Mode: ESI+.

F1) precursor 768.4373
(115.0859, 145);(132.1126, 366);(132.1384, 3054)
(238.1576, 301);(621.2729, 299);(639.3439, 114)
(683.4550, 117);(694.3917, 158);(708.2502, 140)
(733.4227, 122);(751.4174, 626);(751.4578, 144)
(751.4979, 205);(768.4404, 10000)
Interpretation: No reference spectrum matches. No formula scored well. Fragments with one fitting formula: 132.1384 C7H18NO+, 132.1126 C5H14N3O+. Elutes at 166 s.

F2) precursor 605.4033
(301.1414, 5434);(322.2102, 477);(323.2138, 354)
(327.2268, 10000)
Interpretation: Best ion formula, uncertain: C30H62KO9+. This ion alone may not settle the call. Elutes at 148 s.

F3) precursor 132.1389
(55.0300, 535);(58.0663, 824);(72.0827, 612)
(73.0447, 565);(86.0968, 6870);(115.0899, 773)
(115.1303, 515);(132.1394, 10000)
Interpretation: Best ion formula, uncertain: C7H18NO+. The call may need more than this one scan. Estimated probability 0.81. Elutes at 212 s.

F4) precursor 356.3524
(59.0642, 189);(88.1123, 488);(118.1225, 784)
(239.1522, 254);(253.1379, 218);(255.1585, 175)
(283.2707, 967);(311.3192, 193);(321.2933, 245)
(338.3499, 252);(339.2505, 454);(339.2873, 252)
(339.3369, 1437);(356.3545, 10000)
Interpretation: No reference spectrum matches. No formula scored well. Fragments with one fitting formula: 118.1225 C6H16NO+, 88.1123 C5H14N+. Elutes at 230 s.

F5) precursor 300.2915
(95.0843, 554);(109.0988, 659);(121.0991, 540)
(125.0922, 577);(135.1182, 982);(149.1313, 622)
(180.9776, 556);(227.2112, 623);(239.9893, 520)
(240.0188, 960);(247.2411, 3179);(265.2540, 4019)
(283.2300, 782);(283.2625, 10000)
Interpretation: Best ion formula, uncertain: C18H38NO2+. This ion alone may not settle the call. Estimated probability 0.82. Elutes at 185 s.

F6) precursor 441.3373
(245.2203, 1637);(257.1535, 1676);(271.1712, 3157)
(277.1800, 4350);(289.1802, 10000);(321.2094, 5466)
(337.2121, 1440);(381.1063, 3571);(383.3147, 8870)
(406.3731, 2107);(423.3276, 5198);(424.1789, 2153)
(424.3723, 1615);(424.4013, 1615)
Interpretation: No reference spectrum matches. No formula scored well. Elutes at 181 s.

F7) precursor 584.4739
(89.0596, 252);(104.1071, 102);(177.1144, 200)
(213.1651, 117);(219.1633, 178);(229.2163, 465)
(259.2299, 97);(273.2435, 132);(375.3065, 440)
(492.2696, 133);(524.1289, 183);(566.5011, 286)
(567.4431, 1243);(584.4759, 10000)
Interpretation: Best ion formula, uncertain: C30H66NO9+. The call may need more than this one scan. Estimated probability 0.64. Elutes at 119 s.
Chance of each structure for C30H62O9 [M+NH4]+: CCCCCCCCCCCCCCOCCOCCOCCOCCOCCOCCOCCOCCO 23% | none of these 77%

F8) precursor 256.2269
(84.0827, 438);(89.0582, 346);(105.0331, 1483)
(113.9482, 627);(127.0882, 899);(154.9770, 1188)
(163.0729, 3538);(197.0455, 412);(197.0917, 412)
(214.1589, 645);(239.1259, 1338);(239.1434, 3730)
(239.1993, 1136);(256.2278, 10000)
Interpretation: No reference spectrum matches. No formula scored well. Neutral losses: NH3 to 239.1993. Elutes at 97 s.

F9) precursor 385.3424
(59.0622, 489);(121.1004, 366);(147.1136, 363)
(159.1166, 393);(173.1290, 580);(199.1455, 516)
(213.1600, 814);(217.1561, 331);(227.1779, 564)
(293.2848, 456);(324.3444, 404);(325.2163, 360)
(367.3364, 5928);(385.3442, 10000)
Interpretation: Best ion formula, uncertain: C22H45N2O3+. Elutes at 231 s.

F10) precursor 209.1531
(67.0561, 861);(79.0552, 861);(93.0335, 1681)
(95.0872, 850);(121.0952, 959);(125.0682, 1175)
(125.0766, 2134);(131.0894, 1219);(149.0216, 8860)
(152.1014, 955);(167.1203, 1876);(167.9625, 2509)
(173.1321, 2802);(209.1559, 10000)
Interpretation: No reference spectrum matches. No formula scored well. Neutral losses: 2 H2O to 173.1321. Elutes at 197 s.

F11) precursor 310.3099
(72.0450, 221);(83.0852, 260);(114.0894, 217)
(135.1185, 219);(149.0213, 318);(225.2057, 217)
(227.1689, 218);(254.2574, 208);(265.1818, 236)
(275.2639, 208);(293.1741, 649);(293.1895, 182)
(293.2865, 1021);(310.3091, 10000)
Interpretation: Best ion formula, uncertain: C20H40NO+. This scan alone may not settle the call. Elutes at 215 s.

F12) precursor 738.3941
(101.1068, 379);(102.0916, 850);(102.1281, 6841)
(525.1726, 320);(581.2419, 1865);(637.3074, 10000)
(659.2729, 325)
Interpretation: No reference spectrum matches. No formula scored well. Fragments with one fitting formula: 102.1281 C6H16N+, 102.0916 C5H12NO+. Elutes at 155 s.

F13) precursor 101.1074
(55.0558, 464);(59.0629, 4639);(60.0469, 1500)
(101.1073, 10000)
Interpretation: Ion C5H13N2+, likely [M+H]+ of C5H12N2; structure open. Elutes at 207 s.

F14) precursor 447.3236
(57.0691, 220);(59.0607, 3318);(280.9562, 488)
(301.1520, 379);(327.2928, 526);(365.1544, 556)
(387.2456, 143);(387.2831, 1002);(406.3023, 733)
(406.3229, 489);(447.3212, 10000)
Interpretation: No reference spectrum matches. No formula scored well. Fragments with one fitting formula: 59.0607 C2H7N2+, 57.0691 C4H9+. Elutes at 216 s.

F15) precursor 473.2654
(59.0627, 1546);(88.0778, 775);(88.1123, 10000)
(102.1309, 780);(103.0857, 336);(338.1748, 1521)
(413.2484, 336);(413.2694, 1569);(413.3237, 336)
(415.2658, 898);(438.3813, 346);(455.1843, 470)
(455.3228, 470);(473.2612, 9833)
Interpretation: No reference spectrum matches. Candidate ion formulas, none certain: C26H37N2O6+ 0.15. Fragments with one fitting formula: 88.1123 C5H14N+. Elutes at 199 s.

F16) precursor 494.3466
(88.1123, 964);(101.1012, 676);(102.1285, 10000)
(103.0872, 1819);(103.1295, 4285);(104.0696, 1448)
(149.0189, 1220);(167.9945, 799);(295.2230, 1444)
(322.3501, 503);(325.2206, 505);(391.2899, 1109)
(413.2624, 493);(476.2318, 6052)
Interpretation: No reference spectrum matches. No formula scored well. Fragments with one fitting formula: 104.0696 C4H10NO2+, 103.0872 C4H11N2O+, 102.1285 C6H16N+, 88.1123 C5H14N+. Elutes at 239 s.

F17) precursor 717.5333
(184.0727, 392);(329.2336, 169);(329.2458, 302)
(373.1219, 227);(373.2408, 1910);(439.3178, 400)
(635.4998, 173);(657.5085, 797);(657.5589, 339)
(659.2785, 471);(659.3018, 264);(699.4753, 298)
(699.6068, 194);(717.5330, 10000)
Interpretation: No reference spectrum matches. Candidate ion formulas, none certain: C42H74N2O5P+ 0.23. Neutral losses: C2H4O2 to 657.5085. Elutes at 193 s.

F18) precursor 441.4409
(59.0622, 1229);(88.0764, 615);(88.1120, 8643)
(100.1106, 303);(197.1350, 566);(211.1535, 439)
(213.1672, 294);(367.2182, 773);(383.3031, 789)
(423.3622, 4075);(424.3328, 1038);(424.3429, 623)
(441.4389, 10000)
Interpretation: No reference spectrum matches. No formula scored well. Fragments with one fitting formula: 88.1120 C5H14N+, 88.0764 C4H10NO+. Elutes at 118 s.

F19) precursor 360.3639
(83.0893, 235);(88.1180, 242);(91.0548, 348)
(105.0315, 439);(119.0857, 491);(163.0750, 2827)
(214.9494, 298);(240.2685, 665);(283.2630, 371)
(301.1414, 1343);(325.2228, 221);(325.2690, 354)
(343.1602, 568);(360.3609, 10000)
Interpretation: Best ion formula, uncertain: C25H46N+. Elutes at 98 s.

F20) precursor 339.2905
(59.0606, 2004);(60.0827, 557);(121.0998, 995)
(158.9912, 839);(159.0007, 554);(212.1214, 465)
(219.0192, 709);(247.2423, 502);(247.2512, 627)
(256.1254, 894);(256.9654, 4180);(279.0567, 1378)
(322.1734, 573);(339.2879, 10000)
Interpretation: Best ion formula, uncertain: C21H39O3+. This ion alone may not settle the call. Elutes at 180 s.

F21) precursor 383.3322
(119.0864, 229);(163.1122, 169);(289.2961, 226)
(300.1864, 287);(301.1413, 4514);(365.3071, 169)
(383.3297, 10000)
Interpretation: Best ion formula, uncertain: C27H43O+. The call may need more than this one scan. Elutes at 100 s.

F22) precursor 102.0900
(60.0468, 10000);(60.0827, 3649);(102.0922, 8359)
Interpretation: Best ion formula, uncertain: C5H12NO+. Elutes at 269 s.

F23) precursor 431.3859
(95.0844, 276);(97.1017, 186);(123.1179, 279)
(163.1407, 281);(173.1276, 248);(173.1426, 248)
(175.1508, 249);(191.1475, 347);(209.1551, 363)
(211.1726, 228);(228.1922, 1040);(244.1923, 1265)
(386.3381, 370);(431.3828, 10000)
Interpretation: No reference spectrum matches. No formula scored well. Fragments with one fitting formula: 97.1017 C7H13+. Elutes at 183 s.

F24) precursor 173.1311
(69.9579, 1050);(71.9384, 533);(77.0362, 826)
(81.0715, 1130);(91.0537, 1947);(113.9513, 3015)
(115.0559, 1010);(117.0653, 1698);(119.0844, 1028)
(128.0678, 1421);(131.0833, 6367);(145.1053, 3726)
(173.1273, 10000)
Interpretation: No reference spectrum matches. No formula scored well. Neutral losses: C3H6 to 131.0833. Fragments with one fitting formula: 91.0537 C7H7+. Often a marker: 91.0537 (benzyl or tropylium); isomers are possible. Elutes at 181 s.

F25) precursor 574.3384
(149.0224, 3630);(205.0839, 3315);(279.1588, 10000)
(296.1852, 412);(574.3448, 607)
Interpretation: Tentatively Dibutyl phthalate, CCCCOC(=O)c1ccccc1C(=O)OCCCC or a related isomer (C16H22O4, [2M+NH4]+). This ion alone may not settle the call. Estimated probability 0.67. Elutes at 147 s.

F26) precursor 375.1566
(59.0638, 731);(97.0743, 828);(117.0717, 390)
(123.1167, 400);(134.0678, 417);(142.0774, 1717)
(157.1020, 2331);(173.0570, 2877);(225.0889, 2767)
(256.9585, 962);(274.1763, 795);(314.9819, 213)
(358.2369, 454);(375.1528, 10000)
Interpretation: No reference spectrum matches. No formula scored well. Fragments with one fitting formula: 157.1020 C12H13+, 123.1167 C9H15+. Elutes at 92 s.

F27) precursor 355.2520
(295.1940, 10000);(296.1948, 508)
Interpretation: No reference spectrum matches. Candidate ion formulas, none certain: C19H36N2O2P+ 0.32. Elutes at 139 s.

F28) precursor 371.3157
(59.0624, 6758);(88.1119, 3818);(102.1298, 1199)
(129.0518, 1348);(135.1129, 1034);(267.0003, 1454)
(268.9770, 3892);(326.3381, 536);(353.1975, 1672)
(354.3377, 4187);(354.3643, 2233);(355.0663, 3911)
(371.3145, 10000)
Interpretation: Composition C22H43O4+; not identified further. This scan alone may not settle the call. Elutes at 175 s.

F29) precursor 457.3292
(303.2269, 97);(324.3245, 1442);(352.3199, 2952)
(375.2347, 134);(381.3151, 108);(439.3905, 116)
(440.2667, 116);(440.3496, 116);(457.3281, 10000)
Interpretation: Best ion formula, uncertain: C27H46NaO4+. This ion alone may not settle the call. Elutes at 128 s.

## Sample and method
Sample metadata: method: positive mode QTOF lipidomics; run type: pooled QC
Dataset: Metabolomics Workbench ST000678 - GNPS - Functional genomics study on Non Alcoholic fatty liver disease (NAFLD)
